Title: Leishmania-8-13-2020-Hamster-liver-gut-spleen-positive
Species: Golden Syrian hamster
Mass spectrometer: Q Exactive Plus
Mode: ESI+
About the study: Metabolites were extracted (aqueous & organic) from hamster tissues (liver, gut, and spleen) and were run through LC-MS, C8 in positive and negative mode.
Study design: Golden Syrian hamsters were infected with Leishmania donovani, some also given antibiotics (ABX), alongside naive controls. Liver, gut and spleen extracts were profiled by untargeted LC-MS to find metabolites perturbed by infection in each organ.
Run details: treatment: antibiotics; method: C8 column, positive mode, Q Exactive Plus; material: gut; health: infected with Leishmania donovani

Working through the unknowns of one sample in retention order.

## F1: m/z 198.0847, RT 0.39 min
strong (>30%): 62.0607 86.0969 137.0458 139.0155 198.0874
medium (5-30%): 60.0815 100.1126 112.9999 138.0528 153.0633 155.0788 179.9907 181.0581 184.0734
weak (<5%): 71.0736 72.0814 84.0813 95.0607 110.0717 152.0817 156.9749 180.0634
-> Losses from the precursor: NH3 to 181.0581, CH3NO to 153.0633. Low-mass fragments fit 72.0814 C4H10N+, 62.0607 C2H8NO+, 60.0815 C3H10N+.

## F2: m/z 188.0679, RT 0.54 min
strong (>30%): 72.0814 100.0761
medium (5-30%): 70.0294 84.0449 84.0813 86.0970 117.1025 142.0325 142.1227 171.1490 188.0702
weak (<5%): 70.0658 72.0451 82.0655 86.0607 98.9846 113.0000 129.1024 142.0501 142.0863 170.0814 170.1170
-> Low-mass fragments fit 100.0761 C5H10NO+, 84.0813 C5H10N+, 84.0449 C4H6NO+, 70.0294 C3H4NO+. Commonly read as 84.0813 (lysine or pipecolate immonium), though other structures fit.

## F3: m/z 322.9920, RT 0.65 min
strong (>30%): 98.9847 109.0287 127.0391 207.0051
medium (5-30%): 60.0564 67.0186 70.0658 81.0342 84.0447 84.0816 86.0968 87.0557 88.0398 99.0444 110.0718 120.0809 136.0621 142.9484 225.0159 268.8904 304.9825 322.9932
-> Losses from the precursor: H3PO4 to 225.0159. Low-mass fragments fit 120.0809 C8H10N+, 109.0287 C6H5O2+, 99.0444 C5H7O2+, 88.0398 C3H6NO2+, 87.0557 C3H7N2O+, 86.0968 C5H12N+, 84.0816 C5H10N+, 84.0447 C4H6NO+, 81.0342 C5H5O+, 70.0658 C4H8N+, 67.0186 C4H3O+. Commonly read as 70.0658 (proline immonium), though other structures fit.

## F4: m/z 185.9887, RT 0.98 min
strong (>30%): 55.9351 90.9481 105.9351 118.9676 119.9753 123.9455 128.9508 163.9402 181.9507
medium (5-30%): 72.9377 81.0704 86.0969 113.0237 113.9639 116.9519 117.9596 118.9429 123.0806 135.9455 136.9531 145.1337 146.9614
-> Likely inorganic or metal-containing ion.

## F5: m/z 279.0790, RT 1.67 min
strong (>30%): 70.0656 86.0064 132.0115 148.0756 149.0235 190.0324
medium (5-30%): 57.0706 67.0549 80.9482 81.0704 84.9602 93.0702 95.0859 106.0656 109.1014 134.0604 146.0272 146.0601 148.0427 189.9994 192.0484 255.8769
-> [M+H]+ of C13H14N2O3S; best candidate, uncertain: O=C(O)C1CSC(Cc2c[nH]c3ccc(O)cc23)N1. Likely class: Carboxylic acids and derivatives.
Possible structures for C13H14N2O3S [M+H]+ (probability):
  O=C(O)C1CSC(Cc2c[nH]c3ccc(O)cc23)N1, p=0.69
  something else, p=0.31
Peak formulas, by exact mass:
  57.0706 = C4H9+
  67.0549 = C5H7+
  70.0656 = C4H8N+
  81.0704 = C6H9+ (loss of C7H6N2O3S)
  86.0064 = C3H4NS+ (loss of C10H11NO3)
  93.0702 = C7H9+ (loss of C6H6N2O3S)
  95.0859 = C7H11+ (loss of C6H4N2O3S)
  106.0656 = C7H8N+ (loss of C6H7NO3S)
  132.0115 = C4H6NO2S+ (loss of C9H9NO)
  134.0604 = C8H8NO+ (loss of C5H7NO2S)
  146.0272 = C5H8NO2S+ (loss of C8H7NO)
  146.0601 = C9H8NO+ (loss of C4H7NO2S)
  148.0427 = C5H10NO2S+ (loss of C8H5NO)
  148.0756 = C9H10NO+ (loss of C4H5NO2S)
  149.0235 = C8H5O3+ (loss of C5H10N2S)
  190.0324 = C10H8NOS+ (loss of C3H7NO2)
  192.0484 = C10H10NOS+ (loss of C3H5NO2)

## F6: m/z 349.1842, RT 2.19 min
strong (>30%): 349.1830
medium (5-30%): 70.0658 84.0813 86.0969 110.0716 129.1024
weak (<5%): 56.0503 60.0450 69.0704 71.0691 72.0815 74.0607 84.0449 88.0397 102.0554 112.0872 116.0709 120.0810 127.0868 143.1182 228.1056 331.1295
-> Low-mass fragments fit 120.0810 C8H10N+, 116.0709 C5H10NO2+, 112.0872 C5H10N3+, 110.0716 C5H8N3+, 102.0554 C4H8NO2+, 88.0397 C3H6NO2+, 86.0969 C5H12N+, 84.0813 C5H10N+, 84.0449 C4H6NO+, 74.0607 C3H8NO+, 72.0815 C4H10N+, 70.0658 C4H8N+, 69.0704 C5H9+, 60.0450 C2H6NO+, 56.0503 C3H6N+. Commonly read as 120.0810 (phenylalanine immonium), 110.0716 (histidine immonium), 86.0969 (leucine or isoleucine immonium), though other structures fit.

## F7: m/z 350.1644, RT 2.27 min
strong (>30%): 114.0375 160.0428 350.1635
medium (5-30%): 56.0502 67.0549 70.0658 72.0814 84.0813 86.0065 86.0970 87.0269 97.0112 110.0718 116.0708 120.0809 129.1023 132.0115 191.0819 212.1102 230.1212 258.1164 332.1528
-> Ion formula probably C15H28NO6S+. This scan alone may not settle the call.
Possible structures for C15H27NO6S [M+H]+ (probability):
  O=C(CCCCCCCC1NC(C(=O)O)CS1)OCC(O)CO (in silico), p=0.12
  something else, p=0.88
Peak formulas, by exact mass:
  56.0502 = C3H6N+
  67.0549 = C5H7+
  70.0658 = C4H8N+
  72.0814 = C4H10N+
  84.0813 = C5H10N+
  86.0065 = C3H4NS+
  86.0970 = C5H12N+
  87.0269 = C4H7S+
  97.0112 = C5H5S+
  114.0375 = C5H8NS+
  116.0708 = C5H10NO2+
  120.0809 = C8H10N+
  132.0115 = C4H6NO2S+
  160.0428 = C6H10NO2S+ (loss of C9H18O4)
  212.1102 = C11H18NOS+ (loss of C4H10O5)
  230.1212 = C11H20NO2S+ (loss of C4H8O4)
  258.1164 = C12H20NO3S+ (loss of C3H8O3)
  332.1528 = C15H26NO5S+ (loss of H2O)
  350.1635 = precursor

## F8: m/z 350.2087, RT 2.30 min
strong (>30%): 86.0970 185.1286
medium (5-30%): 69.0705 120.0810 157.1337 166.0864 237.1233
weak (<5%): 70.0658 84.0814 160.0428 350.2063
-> [M+H]+ of C18H27N3O4; probably Ile-Ala-Phe, CCC(C)C(N)C(=O)NC(C)C(=O)NC(Cc1ccccc1)C(=O)O or a near isomer.
Possible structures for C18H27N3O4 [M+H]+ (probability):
  Ile-Ala-Phe, CCC(C)C(N)C(=O)NC(C)C(=O)NC(Cc1ccccc1)C(=O)O, p=0.73
  Leu-Ala-Phe, CC(C)CC(N)C(=O)NC(C)C(=O)NC(Cc1ccccc1)C(=O)O, p=0.06
  something else, p=0.21
Peak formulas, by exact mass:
  69.0705 = C5H9+
  70.0658 = C4H8N+
  86.0970 = C5H12N+
  120.0810 = C8H10N+
  157.1337 = C8H17N2O+ (loss of C10H11NO3)
  166.0864 = C9H12NO2+ (loss of C9H16N2O2)
  185.1286 = C9H17N2O2+ (loss of C9H11NO2)
  237.1233 = C12H17N2O3+ (loss of C6H11NO)
  350.2063 = precursor

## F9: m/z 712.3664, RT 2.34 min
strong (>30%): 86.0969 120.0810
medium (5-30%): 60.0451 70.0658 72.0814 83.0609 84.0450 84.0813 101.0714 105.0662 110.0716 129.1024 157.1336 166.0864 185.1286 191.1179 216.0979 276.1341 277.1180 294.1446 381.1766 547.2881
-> Low-mass fragments fit 120.0810 C8H10N+, 110.0716 C5H8N3+, 105.0662 C3H9N2O2+, 101.0714 C4H9N2O+, 86.0969 C5H12N+, 84.0813 C5H10N+, 84.0450 C4H6NO+, 83.0609 C4H7N2+, 72.0814 C4H10N+, 70.0658 C4H8N+, 60.0451 C2H6NO+. Commonly read as 120.0810 (phenylalanine immonium), 86.0969 (leucine or isoleucine immonium), 84.0450 (glutamate or glutamine fragment), though other structures fit.

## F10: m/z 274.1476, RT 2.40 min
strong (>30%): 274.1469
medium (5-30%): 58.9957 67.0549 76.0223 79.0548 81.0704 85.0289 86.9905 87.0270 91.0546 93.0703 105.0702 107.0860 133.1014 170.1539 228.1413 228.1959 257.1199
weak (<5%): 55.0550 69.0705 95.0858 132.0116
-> Ion formula probably C13H24NO3S+.
Peak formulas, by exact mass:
  55.0550 = C4H7+
  58.9957 = C2H3S+
  67.0549 = C5H7+
  69.0705 = C5H9+
  76.0223 = C2H6NS+ (loss of C11H18O3)
  79.0548 = C6H7+ (loss of C7H17NO3S)
  81.0704 = C6H9+ (loss of C7H15NO3S)
  85.0289 = C4H5O2+ (loss of C9H19NOS)
  86.9905 = C3H3OS+ (loss of C10H21NO2)
  87.0270 = C4H7S+ (loss of C9H17NO3)
  91.0546 = C7H7+ (loss of C6H17NO3S)
  93.0703 = C7H9+ (loss of C6H15NO3S)
  95.0858 = C7H11+ (loss of C6H13NO3S)
  105.0702 = C8H9+ (loss of C5H15NO3S)
  107.0860 = C8H11+ (loss of C5H13NO3S)
  132.0116 = C4H6NO2S+ (loss of C9H18O)
  133.1014 = C10H13+ (loss of C3H11NO3S)
  170.1539 = C10H20NO+ (loss of C3H4O2S)
  228.1413 = C12H22NOS+ (loss of CH2O2)
  274.1469 = precursor

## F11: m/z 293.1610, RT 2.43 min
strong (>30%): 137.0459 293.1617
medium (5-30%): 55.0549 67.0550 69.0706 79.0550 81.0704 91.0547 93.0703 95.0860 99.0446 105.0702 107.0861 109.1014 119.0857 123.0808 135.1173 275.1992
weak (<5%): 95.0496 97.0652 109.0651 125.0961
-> Low-mass fragments fit 135.1173 C10H15+, 123.0808 C8H11O+, 119.0857 C9H11+, 109.1014 C8H13+, 107.0861 C8H11+, 105.0702 C8H9+, 99.0446 C5H7O2+, 95.0860 C7H11+, 93.0703 C7H9+, 91.0547 C7H7+, 81.0704 C6H9+, 79.0550 C6H7+, 69.0706 C5H9+, 67.0550 C5H7+, 55.0549 C4H7+.

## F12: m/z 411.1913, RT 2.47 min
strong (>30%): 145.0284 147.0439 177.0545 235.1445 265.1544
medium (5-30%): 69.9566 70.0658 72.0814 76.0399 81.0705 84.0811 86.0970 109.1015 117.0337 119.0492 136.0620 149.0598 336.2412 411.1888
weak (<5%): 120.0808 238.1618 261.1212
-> [M+H]+ of C23H26N2O5, probably COc1cc(C=CC(=O)NCCCCNC(=O)C=Cc2ccc(O)cc2)ccc1O. Likely class: Cinnamic acids and derivatives.
Possible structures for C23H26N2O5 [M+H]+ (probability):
  COc1cc(C=CC(=O)NCCCCNC(=O)C=Cc2ccc(O)cc2)ccc1O, p=0.71
  Coumaroyl feruloylputrescine, COc1cc(C=CC(=O)N(CCCCN)C(=O)C=Cc2ccc(O)cc2)ccc1O, p=0.04
  something else, p=0.25
Peak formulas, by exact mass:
  70.0658 = C4H8N+
  72.0814 = C4H10N+
  76.0399 = C2H6NO2+
  81.0705 = C6H9+
  84.0811 = C5H10N+
  86.0970 = C5H12N+
  109.1015 = C8H13+
  117.0337 = C8H5O+
  119.0492 = C8H7O+ from *C=Cc1ccc(O)cc1
  120.0808 = C8H10N+
  145.0284 = C9H5O2+
  147.0439 = C9H7O2+ coumaroyl acylium
  149.0598 = C9H9O2+
  177.0545 = C10H9O3+ feruloyl acylium
  235.1445 = C13H19N2O2+ from *NCCCCNC(=O)C=Cc1ccc(O)cc1
  265.1544 = C14H21N2O3+ (loss of C9H6O2)
  411.1888 = precursor

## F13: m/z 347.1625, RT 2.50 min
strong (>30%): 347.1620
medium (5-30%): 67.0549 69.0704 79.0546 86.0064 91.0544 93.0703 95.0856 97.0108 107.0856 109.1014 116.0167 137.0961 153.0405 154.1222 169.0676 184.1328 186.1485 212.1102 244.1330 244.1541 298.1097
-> Low-mass fragments fit 109.1014 C8H13+, 107.0856 C8H11+, 95.0856 C7H11+, 93.0703 C7H9+, 91.0544 C7H7+, 79.0546 C6H7+, 69.0704 C5H9+, 67.0549 C5H7+. Commonly read as 91.0544 (benzyl or tropylium), though other structures fit.

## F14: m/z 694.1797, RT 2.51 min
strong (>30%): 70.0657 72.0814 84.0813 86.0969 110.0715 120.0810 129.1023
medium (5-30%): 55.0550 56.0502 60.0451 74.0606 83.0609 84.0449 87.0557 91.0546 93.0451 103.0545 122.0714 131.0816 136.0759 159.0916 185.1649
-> Low-mass fragments fit 159.0916 C10H11N2+, 131.0816 C5H11N2O2+, 122.0714 C6H8N3+, 120.0810 C8H10N+, 110.0715 C5H8N3+, 103.0545 C8H7+, 93.0451 C5H5N2+, 91.0546 C7H7+, 87.0557 C3H7N2O+, 86.0969 C5H12N+, 84.0813 C5H10N+, 84.0449 C4H6NO+, 83.0609 C4H7N2+, 74.0606 C3H8NO+, 72.0814 C4H10N+, 70.0657 C4H8N+, 60.0451 C2H6NO+, 56.0502 C3H6N+, 55.0550 C4H7+. Commonly read as 120.0810 (phenylalanine immonium), 110.0715 (histidine immonium), 86.0969 (leucine or isoleucine immonium), though other structures fit.

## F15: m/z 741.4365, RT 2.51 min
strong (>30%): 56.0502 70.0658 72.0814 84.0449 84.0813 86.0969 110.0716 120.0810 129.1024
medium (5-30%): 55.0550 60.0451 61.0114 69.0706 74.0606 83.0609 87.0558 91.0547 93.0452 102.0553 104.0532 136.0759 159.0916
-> Low-mass fragments fit 159.0916 C10H11N2+, 120.0810 C8H10N+, 110.0716 C5H8N3+, 102.0553 C4H8NO2+, 93.0452 C5H5N2+, 91.0547 C7H7+, 87.0558 C3H7N2O+, 86.0969 C5H12N+, 84.0813 C5H10N+, 84.0449 C4H6NO+, 83.0609 C4H7N2+, 74.0606 C3H8NO+, 72.0814 C4H10N+, 70.0658 C4H8N+, 69.0706 C5H9+, 60.0451 C2H6NO+, 56.0502 C3H6N+, 55.0550 C4H7+. Commonly read as 120.0810 (phenylalanine immonium), 110.0716 (histidine immonium), 86.0969 (leucine or isoleucine immonium), though other structures fit.

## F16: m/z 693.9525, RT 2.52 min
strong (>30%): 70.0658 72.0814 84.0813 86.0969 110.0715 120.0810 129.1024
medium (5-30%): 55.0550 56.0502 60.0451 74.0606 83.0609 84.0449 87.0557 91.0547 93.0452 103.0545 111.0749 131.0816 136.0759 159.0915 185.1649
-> Low-mass fragments fit 159.0915 C10H11N2+, 131.0816 C5H11N2O2+, 120.0810 C8H10N+, 110.0715 C5H8N3+, 103.0545 C8H7+, 93.0452 C5H5N2+, 91.0547 C7H7+, 87.0557 C3H7N2O+, 86.0969 C5H12N+, 84.0813 C5H10N+, 84.0449 C4H6NO+, 83.0609 C4H7N2+, 74.0606 C3H8NO+, 72.0814 C4H10N+, 70.0658 C4H8N+, 60.0451 C2H6NO+, 56.0502 C3H6N+, 55.0550 C4H7+. Commonly read as 120.0810 (phenylalanine immonium), 110.0715 (histidine immonium), 86.0969 (leucine or isoleucine immonium), though other structures fit.

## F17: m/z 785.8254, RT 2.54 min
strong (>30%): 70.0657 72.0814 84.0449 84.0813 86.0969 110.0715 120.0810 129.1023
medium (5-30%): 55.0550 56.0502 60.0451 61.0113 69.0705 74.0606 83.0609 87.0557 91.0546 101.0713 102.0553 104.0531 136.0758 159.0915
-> Low-mass fragments fit 159.0915 C10H11N2+, 120.0810 C8H10N+, 110.0715 C5H8N3+, 102.0553 C4H8NO2+, 101.0713 C4H9N2O+, 91.0546 C7H7+, 87.0557 C3H7N2O+, 86.0969 C5H12N+, 84.0813 C5H10N+, 84.0449 C4H6NO+, 83.0609 C4H7N2+, 74.0606 C3H8NO+, 72.0814 C4H10N+, 70.0657 C4H8N+, 69.0705 C5H9+, 60.0451 C2H6NO+, 56.0502 C3H6N+, 55.0550 C4H7+. Commonly read as 120.0810 (phenylalanine immonium), 110.0715 (histidine immonium), 86.0969 (leucine or isoleucine immonium), though other structures fit.

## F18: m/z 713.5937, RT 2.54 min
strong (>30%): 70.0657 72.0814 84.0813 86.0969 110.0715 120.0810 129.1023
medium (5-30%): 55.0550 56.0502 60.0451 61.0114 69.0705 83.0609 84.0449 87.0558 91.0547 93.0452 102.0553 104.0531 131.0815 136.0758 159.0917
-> Low-mass fragments fit 159.0917 C10H11N2+, 131.0815 C5H11N2O2+, 120.0810 C8H10N+, 110.0715 C5H8N3+, 102.0553 C4H8NO2+, 93.0452 C5H5N2+, 91.0547 C7H7+, 87.0558 C3H7N2O+, 86.0969 C5H12N+, 84.0813 C5H10N+, 84.0449 C4H6NO+, 83.0609 C4H7N2+, 72.0814 C4H10N+, 70.0657 C4H8N+, 69.0705 C5H9+, 60.0451 C2H6NO+, 56.0502 C3H6N+, 55.0550 C4H7+. Commonly read as 120.0810 (phenylalanine immonium), 110.0715 (histidine immonium), 86.0969 (leucine or isoleucine immonium), though other structures fit.

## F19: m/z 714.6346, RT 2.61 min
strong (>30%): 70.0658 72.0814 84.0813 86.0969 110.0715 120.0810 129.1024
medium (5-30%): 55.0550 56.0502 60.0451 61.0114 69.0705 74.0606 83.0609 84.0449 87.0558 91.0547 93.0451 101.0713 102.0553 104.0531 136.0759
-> Formula candidates: C41H84N3O6+ (score 0.76, explains 94%). Under C41H84N3O6+: fragment formulas: 136.0759 C8H10NO+, 129.1024 C6H13N2O+, 120.0810 C8H10N+, 110.0715 C5H8N3+, 102.0553 C4H8NO2+, 101.0713 C4H9N2O+, 93.0451 C5H5N2+, 91.0547 C7H7+, 87.0558 C3H7N2O+, 86.0969 C5H12N+, 84.0813 C5H10N+, 84.0449 C4H6NO+, 83.0609 C4H7N2+, 74.0606 C3H8NO+, 72.0814 C4H10N+, 70.0658 C4H8N+, 69.0705 C5H9+, 60.0451 C2H6NO+, 56.0502 C3H6N+, 55.0550 C4H7+.

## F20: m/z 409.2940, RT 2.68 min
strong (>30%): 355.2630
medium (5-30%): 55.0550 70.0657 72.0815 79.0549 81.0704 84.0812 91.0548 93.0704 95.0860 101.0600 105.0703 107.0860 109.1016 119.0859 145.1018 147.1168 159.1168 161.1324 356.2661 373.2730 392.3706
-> Losses from the precursor: 3 H2O to 355.2630. Low-mass fragments fit 161.1324 C12H17+, 159.1168 C12H15+, 147.1168 C11H15+, 145.1018 C11H13+, 119.0859 C9H11+, 109.1016 C8H13+, 107.0860 C8H11+, 105.0703 C8H9+, 101.0600 C5H9O2+, 95.0860 C7H11+, 93.0704 C7H9+, 91.0548 C7H7+, 84.0812 C5H10N+, 81.0704 C6H9+, 79.0549 C6H7+, 72.0815 C4H10N+, 70.0657 C4H8N+, 55.0550 C4H7+. Commonly read as 84.0812 (lysine or pipecolate immonium), though other structures fit.

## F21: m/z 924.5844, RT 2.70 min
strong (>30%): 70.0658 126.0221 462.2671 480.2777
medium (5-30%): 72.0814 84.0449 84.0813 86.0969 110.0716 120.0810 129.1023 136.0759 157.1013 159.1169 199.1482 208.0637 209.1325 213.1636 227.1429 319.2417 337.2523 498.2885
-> Low-mass fragments fit 159.1169 C12H15+, 157.1013 C12H13+, 120.0810 C8H10N+, 110.0716 C5H8N3+, 86.0969 C5H12N+, 84.0813 C5H10N+, 84.0449 C4H6NO+, 72.0814 C4H10N+, 70.0658 C4H8N+. Commonly read as 110.0716 (histidine immonium), 86.0969 (leucine or isoleucine immonium), 84.0813 (lysine or pipecolate immonium), though other structures fit.

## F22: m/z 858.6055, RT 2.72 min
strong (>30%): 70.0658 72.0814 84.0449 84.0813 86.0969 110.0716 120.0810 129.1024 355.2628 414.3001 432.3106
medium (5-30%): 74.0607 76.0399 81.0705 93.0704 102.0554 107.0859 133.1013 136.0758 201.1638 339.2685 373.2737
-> Ion formula probably C50H84NO10+. Another ion of the same compound would help confirm this.
Peak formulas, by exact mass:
  70.0658 = C4H8N+
  72.0814 = C4H10N+
  74.0607 = C3H8NO+
  76.0399 = C2H6NO2+
  81.0705 = C6H9+
  84.0449 = C4H6NO+
  84.0813 = C5H10N+
  86.0969 = C5H12N+
  93.0704 = C7H9+
  102.0554 = C4H8NO2+
  107.0859 = C8H11+
  120.0810 = C8H10N+
  133.1013 = C10H13+
  136.0758 = C8H10NO+
  201.1638 = C15H21+
  339.2685 = C24H35O+
  355.2628 = C24H35O2+
  373.2737 = C24H37O3+
  414.3001 = C26H40NO3+
  432.3106 = C26H42NO4+
